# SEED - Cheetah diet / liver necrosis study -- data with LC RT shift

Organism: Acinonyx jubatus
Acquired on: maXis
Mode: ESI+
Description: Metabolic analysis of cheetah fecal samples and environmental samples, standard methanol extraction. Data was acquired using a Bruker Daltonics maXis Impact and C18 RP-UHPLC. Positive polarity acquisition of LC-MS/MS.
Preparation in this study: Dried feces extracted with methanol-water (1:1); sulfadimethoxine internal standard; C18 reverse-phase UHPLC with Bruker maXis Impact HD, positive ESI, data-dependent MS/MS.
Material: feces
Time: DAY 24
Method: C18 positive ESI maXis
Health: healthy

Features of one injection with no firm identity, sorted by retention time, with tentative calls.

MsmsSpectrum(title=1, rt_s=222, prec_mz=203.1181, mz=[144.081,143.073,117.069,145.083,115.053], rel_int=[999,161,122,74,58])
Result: Tentative composition C12H15N2O+. This spectrum alone may not be enough to confirm it. (p = 0.57).
Candidates for C12H14N2O [M+H]+, with the chance of each: N-Acetyltryptamine, CC(=O)NCCc1c[nH]c2ccccc12: 51%; not listed: 49%
Peak formulas, by exact mass: 115.053 C9H7+ (loss of C3H8N2O); 143.073 C10H9N+•; 144.081 C10H10N+ (loss of C2H5NO)

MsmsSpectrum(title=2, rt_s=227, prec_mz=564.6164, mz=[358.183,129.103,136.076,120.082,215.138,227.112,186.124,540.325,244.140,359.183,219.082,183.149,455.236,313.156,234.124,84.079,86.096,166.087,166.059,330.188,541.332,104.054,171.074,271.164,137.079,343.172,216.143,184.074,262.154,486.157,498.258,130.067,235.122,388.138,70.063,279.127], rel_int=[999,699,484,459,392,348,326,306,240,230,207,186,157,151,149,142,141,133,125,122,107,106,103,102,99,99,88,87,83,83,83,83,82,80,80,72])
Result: Small ions: 136.076 C8H10NO+, 86.096 C5H12N+. No formula scored well. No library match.

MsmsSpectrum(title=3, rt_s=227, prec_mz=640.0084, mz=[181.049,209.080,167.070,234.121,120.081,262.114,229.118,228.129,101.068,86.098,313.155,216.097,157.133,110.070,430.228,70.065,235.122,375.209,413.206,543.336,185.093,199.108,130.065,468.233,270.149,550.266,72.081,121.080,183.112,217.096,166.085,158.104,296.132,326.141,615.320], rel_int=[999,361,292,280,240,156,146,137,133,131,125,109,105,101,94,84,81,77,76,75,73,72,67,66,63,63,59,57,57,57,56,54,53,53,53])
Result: Small ions: 157.133 C8H17N2O+, 130.065 C9H8N+, 70.065 C4H8N+. No formula scored well. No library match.

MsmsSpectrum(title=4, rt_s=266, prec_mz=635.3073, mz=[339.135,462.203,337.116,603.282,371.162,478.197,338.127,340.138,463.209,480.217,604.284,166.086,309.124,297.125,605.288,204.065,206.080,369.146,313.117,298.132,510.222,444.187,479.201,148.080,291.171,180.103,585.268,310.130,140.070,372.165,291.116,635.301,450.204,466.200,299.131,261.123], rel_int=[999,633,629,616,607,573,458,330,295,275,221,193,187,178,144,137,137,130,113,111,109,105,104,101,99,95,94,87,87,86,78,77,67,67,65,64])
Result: Likely formula C34H42N4O8 ([M+H]+, ion C34H43N4O8+). (p = 0.95).
Candidates for C34H42N4O8 [M+H]+, with the chance of each: CCC1=C(C)C(Cc2[nH]c(C3c4[nH]c(CC5NC(=O)C(C)=C5CCO)c(C)c4C(=O)C3C(=O)OC)c(CCC(=O)O)c2C)NC1=O (in silico): 21%; not listed: 79%
Peak formulas, by exact mass: 140.070 C7H10NO2+; 166.086 C9H12NO2+; 204.065 C11H10NO3+; 206.080 C11H12NO3+; 261.123 C14H17N2O3+; 291.116 C23H15+; 297.125 C20H15N3+•; 309.124 C18H17N2O3+; 313.117 C17H17N2O4+; 338.127 C22H16N3O+; 369.146 C23H19N3O2+•; 444.187 C23H28N2O7+•; 478.197 C26H28N3O6+ (loss of C8H15NO2); 480.217 C31H30NO4+ (loss of C3H13N3O4); 510.222 C27H32N3O7+ (loss of C7H11NO); 585.268 C33H37N4O6+ (loss of CH6O2); 603.282 C33H39N4O7+ (loss of CH4O); 635.301 C34H43N4O8+ precursor

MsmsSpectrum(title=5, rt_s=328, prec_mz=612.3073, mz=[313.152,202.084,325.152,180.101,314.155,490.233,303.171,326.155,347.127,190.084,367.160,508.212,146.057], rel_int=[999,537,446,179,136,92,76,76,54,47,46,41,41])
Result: No formula scored well. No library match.

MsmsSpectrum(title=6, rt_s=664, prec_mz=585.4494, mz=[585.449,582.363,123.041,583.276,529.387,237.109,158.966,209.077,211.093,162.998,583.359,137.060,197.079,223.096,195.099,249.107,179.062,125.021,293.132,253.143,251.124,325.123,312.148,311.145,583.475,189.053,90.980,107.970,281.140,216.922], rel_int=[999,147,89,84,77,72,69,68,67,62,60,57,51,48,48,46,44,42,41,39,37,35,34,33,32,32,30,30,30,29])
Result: Precursor loses C4H8 to 529.387. Small ions: 137.060 C8H9O2+. No formula scored well. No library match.
